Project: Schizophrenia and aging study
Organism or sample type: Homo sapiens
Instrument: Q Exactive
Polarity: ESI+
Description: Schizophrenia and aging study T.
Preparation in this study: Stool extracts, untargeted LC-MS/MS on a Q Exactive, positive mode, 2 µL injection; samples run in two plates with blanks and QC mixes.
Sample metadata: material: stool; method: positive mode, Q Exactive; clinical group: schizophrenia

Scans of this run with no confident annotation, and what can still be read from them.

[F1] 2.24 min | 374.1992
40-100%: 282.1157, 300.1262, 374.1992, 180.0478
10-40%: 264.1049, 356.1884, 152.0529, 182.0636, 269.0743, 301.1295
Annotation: Ranked ion formulas (unconfirmed): C18H32NO5S+ (score 0.47, explains 58%). Mass differences fit H2O to 356.1884.

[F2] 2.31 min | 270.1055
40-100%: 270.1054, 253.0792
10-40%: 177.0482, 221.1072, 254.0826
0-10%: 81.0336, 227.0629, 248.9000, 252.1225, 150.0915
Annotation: Ranked ion formulas (unconfirmed): C15H16N3S+ (score 0.71, explains 45%); C14H18ClFNO+ (score 0.21, explains 53%). Top candidate: [M+H]+ of C15H15N3S. Assuming C15H16N3S+: main product ions: 253.0792 C15H13N2S+, 227.0629 C13H11N2S+, 221.1072 C15H13N2+, 177.0482 C9H9N2S+. Mass differences fit NH3 to 253.0792.

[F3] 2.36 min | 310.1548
40-100%: 310.1547 [C18H20N3O2+ precursor], 186.0915 [C12H12NO+ loss of C6H8N2O]
10-40%: 200.1073 [C13H14NO+ loss of C5H6N2O], 228.1017 [C14H14NO2+ loss of C4H6N2]
0-10%: 269.0739, 187.0949, 139.0392, 226.0322, 181.0495, 201.1105
Annotation: Likely formula C18H19N3O2 ([M+H]+, ion C18H20N3O2+). Class: Indoles and derivatives.
Ranked candidates for C18H19N3O2 [M+H]+: Cc1nccn1CC1CCc2c(c3cccc(O)c3n2C)C1=O: 27% | Cc1nccn1CC1CCc2c(c3ccc(O)cc3n2C)C1=O: 13% | Cc1nccn1CC1CCc2c(c3cc(O)ccc3n2C)C1=O: 10% | other: 50%

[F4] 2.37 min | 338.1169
40-100%: 188.0617, 187.0537 [C7H11N2O2S+ loss of C8H9NO2]
10-40%: 321.0904 [C15H17N2O4S+ loss of NH3], 189.0704, 275.0846 [C14H15N2O2S+ loss of CH5NO2], 122.0603 [C7H8NO+], 150.0552 [C8H8NO2+ loss of C7H12N2O2S], 304.0639, 70.0654 [C4H8N+]
0-10%: 232.0793 [C13H14NOS+ loss of C2H6N2O3]
Annotation: Likely formula C15H19N3O4S ([M+H]+, ion C15H20N3O4S+).

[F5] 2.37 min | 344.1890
40-100%: 270.1156 [C13H20NO3S+ loss of C4H10O]
10-40%: 252.1051, 344.1885 [C17H30NO4S+ precursor], 271.1191, 326.1782 [C17H28NO3S+ loss of H2O]
0-10%: 182.0636 [C9H12NOS+ loss of C8H18O3], 71.0494 [C4H7O+], 180.0480 [C9H10NOS+ loss of C8H20O3], 253.1078, 234.0945
Annotation: Likely formula C17H29NO4S ([M+H]+, ion C17H30NO4S+).

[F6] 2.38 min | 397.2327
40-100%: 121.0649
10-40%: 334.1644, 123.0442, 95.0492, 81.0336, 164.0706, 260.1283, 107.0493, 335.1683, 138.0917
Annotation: Ranked ion formulas (unconfirmed): C20H33N2O6+ (score 0.38, explains 80%). Fragments with one fitting formula: 138.0917 C8H12NO+, 123.0442 C7H7O2+, 121.0649 C8H9O+, 107.0493 C7H7O+, 95.0492 C6H7O+, 81.0336 C5H5O+.

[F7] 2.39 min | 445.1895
40-100%: 445.1902 [C22H29N4O4S+ precursor], 355.1582 [C19H23N4OS+ loss of C3H6O3], 145.1338 [C7H17N2O+], 84.0809 [C5H10N+]
10-40%: 313.1475, 256.0899 [C14H14N3S+ loss of C8H15NO4], 298.1012 [C16H16N3OS+ loss of C6H13NO3], 229.0668 [C12H11N3S+•], 86.0964 [C5H12N+], 255.0824 [C14H13N3S+•]
Annotation: Ion formula probably C22H29N4O4S+.
Ranked candidates for C22H28N4O4S [M+H]+: Cc1cc2c(s1)N(C1OCC(O)C(O)C1O)c1ccccc1N=C2N1CCN(C)CC1 (in silico): 13% | other: 87%

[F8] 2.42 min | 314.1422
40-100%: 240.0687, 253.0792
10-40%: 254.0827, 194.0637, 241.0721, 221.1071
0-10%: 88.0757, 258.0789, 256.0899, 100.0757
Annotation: Fragments with one fitting formula: 100.0757 C5H10NO+, 88.0757 C4H10NO+.

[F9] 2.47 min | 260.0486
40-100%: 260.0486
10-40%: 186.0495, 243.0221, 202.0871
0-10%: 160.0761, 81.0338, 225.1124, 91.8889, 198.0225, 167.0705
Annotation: Ion formula probably C12H10N3O2S+.

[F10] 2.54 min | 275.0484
40-100%: 275.0482 [C13H11N2O3S+ precursor]
10-40%: 260.0247 [C12H8N2O3S+•]
0-10%: 215.0701 [C13H11O3+ loss of N2S], 186.0219 [C7H8NO3S+ loss of C6H3N], 257.0918, 215.0811 [C12H11N2O2+ loss of COS], 261.0274, 86.0964, 160.0754 [C10H10NO+ loss of C3HNO2S], 115.0754
Annotation: Likely formula C13H10N2O3S ([M+H]+, ion C13H11N2O3S+).

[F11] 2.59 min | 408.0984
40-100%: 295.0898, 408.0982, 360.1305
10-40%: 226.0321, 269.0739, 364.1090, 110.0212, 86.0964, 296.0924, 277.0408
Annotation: Mass differences fit CO2 to 364.1090. Fragments with one fitting formula: 86.0964 C5H12N+. Possible markers: 86.0964 (leucine or isoleucine immonium).

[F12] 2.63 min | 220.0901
40-100%: 220.0900 [C11H14N3S+ precursor], 177.0482 [C9H9N2S+ loss of C2H5N]
10-40%: 90.9766
0-10%: 178.0512, 70.0654 [C4H8N+ loss of C7H6N2S], 218.0740, 163.9927, 93.9198, 91.0544, 120.0805
Annotation: [M+H]+ of C11H13N3S; best candidate, uncertain: 3-piperazin-1-yl-1,2-benzothiazole, c1ccc2c(N3CCNCC3)nsc2c1.
Ranked candidates for C11H13N3S [M+H]+: 3-piperazin-1-yl-1,2-benzothiazole, c1ccc2c(N3CCNCC3)nsc2c1: 59% | Thieno[2,3-c]pyridine, 7-(1-piperazinyl)-, c1cc2ccsc2c(N2CCNCC2)n1: 3% | 4-piperazin-1-ylthieno[3,2-c]pyridine, c1cc2sccc2c(N2CCNCC2)n1: 3% | other: 35%

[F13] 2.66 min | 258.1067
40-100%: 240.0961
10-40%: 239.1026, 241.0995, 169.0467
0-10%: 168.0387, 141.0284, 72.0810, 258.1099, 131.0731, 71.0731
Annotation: Mass differences fit H2O to 240.0961. Fragments with one fitting formula: 72.0810 C4H10N+.

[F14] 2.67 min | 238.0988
40-100%: 238.0990 [C13H17ClNO+ precursor]
10-40%: 167.0498 [C9H10ClN+•], 144.0809 [C10H10N+ loss of C3H7ClO], 89.0596, 153.0546
0-10%: 139.0310 [C8H8Cl+ loss of C5H9NO], 166.0417 [C9H9ClN+ loss of C4H8O], 131.0730 [C9H9N+•], 72.0809 [C4H10N+ loss of C9H7ClO], 167.0258 [C9H8ClO+ loss of C4H9N]
Annotation: [M+H-H2O]+ of C13H18ClNO2; best candidate, uncertain: hydroxybupropion, CC(NC(C)(C)CO)C(=O)c1cccc(Cl)c1.
Ranked candidates for C13H18ClNO2 [M+H-H2O]+: hydroxybupropion, CC(NC(C)(C)CO)C(=O)c1cccc(Cl)c1: 58% | other: 42%

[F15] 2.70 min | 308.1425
40-100%: 308.1425 [C15H22N3O2S+ precursor]
10-40%: 177.0482 [C9H9N2S+ loss of C6H13NO2], 246.1057 [C13H16N3S+ loss of C2H6O2]
0-10%: 217.0670 [C11H11N3S+•], 203.0638 [C11H11N2S+ loss of C4H11NO2], 136.0760 [C8H10NO+ loss of C7H12N2OS], 132.1020 [C6H14NO2+ loss of C9H8N2S], 264.1233, 70.0654 [C4H8N+], 112.0995
Annotation: Ion formula probably C15H22N3O2S+.
Ranked candidates for C15H21N3O2S [M+H]+: Fabomotizole, CCOc1ccc2nc(SCCN3CCOCC3)[nH]c2c1: 10% | COCC(O)CN1CCN(c2nsc3ccccc23)CC1: 6% | other: 84%

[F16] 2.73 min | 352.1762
40-100%: 207.0918 [C14H11N2+ loss of C5H11N3O2], 235.0977 [C14H11N4+ loss of C5H11NO2], 210.1125
10-40%: 164.0703 [C9H10NO2+ loss of C10H12N4], 190.0651 [C14H8N+ loss of C5H14N4O2], 180.0809 [C13H10N+ loss of C6H12N4O2], 208.0954, 269.0745, 126.0914 [C7H12NO+], 236.1008
Annotation: Likely formula C19H21N5O2 ([M+H]+, ion C19H22N5O2+).
Ranked candidates for C19H21N5O2 [M+H]+: CC(C)C(NCc1ccc(-c2ccccc2-c2nn[nH]n2)cc1)C(=O)O: 46% | other: 54%

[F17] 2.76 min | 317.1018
40-100%: 165.0547 [C9H9O3+ loss of C8H8O3]
10-40%: 317.1007 [C17H17O6+ precursor], 123.0442 [C7H7O2+ loss of C10H10O4], 118.0864, 166.0580, 124.1123
0-10%: 299.0912 [C17H15O5+ loss of H2O], 153.0547 [C8H9O3+ loss of C9H8O3], 97.0647 [C6H9O+], 72.0810
Annotation: Likely formula C17H16O6 ([M+H]+, ion C17H17O6+).

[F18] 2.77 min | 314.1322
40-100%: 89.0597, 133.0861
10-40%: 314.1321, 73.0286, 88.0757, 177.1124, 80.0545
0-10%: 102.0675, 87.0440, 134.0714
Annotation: Fragments with one fitting formula: 134.0714 C7H8N3+, 133.0861 C6H13O3+, 89.0597 C4H9O2+, 88.0757 C4H10NO+, 87.0440 C4H7O2+, 73.0286 C3H5O2+. Possible markers: 133.0861 (polyethylene glycol unit), 89.0597 (polyethylene glycol unit).

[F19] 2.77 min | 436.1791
40-100%: 362.1055 [C18H20NO5S+ loss of C4H10O], 181.0559 [C9H11NOS+•], 180.0479 [C9H10NOS+]
10-40%: 165.0546 [C9H9O3+], 152.0528 [C8H10NS+], 149.0834 [C9H11NO+•], 363.1081, 344.0946, 147.0679 [C9H9NO+•], 436.1783 [C22H30NO6S+ precursor]
Annotation: Ion formula probably C22H30NO6S+.

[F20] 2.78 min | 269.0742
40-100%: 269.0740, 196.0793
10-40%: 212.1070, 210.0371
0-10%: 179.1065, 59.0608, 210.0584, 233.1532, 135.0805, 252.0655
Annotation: Ion formula probably C15H13N2OS+. Possibly formed in the source.

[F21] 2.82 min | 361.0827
40-100%: 283.1050 [C14H16N2NaO3+ loss of CH2O2S], 361.0829 [C15H18N2NaO5S+ precursor]
10-40%: 149.0598 [C9H9O2+], 175.0388 [C10H7O3+ loss of C5H11N2NaO2S], 90.9765, 301.1174, 70.0653 [C4H8N+], 167.0812 [C8H11N2O2+ loss of C7H7NaO3S], 224.1387, 284.1086
Annotation: Ion formula probably C15H18N2NaO5S+.

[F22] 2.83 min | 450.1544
40-100%: 450.1543 [C25H24NO7+ precursor]
10-40%: 406.1643 [C24H24NO5+ loss of CO2], 151.0390 [C8H7O3+], 265.0850, 137.0602 [C8H9O2+], 237.0916 [C16H13O2+], 432.1449 [C25H22NO6+ loss of H2O], 224.0706 [C14H10NO2+]
0-10%: 268.0967 [C16H14NO3+ loss of C9H10O4], 189.0549 [C11H9O3+]
Annotation: Likely formula C25H23NO7 ([M+H]+, ion C25H24NO7+).

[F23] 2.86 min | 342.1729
40-100%: 268.0999 [C13H18NO3S+ loss of C4H10O], 250.0893
10-40%: 208.0792 [C11H14NOS+ loss of C6H14O3], 342.1723 [C17H28NO4S+ precursor], 269.1034, 210.0373, 84.0808 [C5H10N+]
0-10%: 72.0446 [C3H6NO+], 280.0901, 86.0964 [C5H12N+]
Annotation: Ion formula probably C17H28NO4S+.

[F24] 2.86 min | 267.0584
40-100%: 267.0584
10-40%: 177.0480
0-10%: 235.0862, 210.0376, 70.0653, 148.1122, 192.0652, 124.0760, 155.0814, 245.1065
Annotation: Ion formula probably C9H12N2NaO6+.

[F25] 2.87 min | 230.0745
40-100%: 230.0744 [C12H12N3S+ precursor]
10-40%: 213.0481 [C12H9N2S+ loss of NH3]
0-10%: 186.0916, 198.0249 [C11H6N2S+•], 214.0511, 169.0759 [C11H9N2+ loss of CH3NS], 147.1170, 187.1331, 155.0702, 215.0440
Annotation: Ion formula probably C12H12N3S+.

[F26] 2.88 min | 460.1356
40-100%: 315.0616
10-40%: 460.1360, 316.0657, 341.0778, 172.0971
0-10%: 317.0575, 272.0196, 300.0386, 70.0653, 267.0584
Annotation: Fragments with one fitting formula: 172.0971 C8H14NO3+, 70.0653 C4H8N+.

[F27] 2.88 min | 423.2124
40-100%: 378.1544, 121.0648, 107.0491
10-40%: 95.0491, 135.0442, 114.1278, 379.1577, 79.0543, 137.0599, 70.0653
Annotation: Ranked ion formulas (unconfirmed): C21H31N2O7+ (score 0.60, explains 88%). Assuming C21H31N2O7+: main product ions: 378.1544 C19H24NO7+, 137.0599 C8H9O2+, 135.0442 C8H7O2+, 121.0648 C8H9O+, 114.1278 C7H16N+, 107.0491 C7H7O+, 95.0491 C6H7O+, 79.0543 C6H7+, 70.0653 C4H8N+. Mass differences fit C2H7N to 378.1544.

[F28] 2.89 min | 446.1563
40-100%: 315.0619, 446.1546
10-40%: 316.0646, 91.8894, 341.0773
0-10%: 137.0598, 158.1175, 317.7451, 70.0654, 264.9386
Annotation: Fragments with one fitting formula: 158.1175 C8H16NO2+, 137.0598 C8H9O2+, 70.0654 C4H8N+.

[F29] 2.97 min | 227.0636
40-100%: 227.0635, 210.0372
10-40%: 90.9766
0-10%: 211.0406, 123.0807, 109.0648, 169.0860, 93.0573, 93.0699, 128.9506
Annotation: Mass differences fit NH3 to 210.0372.

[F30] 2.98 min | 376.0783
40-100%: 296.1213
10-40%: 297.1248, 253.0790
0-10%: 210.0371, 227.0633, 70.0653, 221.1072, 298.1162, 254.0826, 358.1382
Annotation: Ranked ion formulas (unconfirmed): C17H18N3O3S2+ (score 0.85, explains 70%). Top candidate: [M+H]+ of C17H17N3O3S2. Assuming C17H18N3O3S2+: fragment formulas: 296.1213 C17H18N3S+, 253.0790 C15H13N2S+, 227.0633 C13H11N2S+. Mass differences fit SO3 to 296.1213.
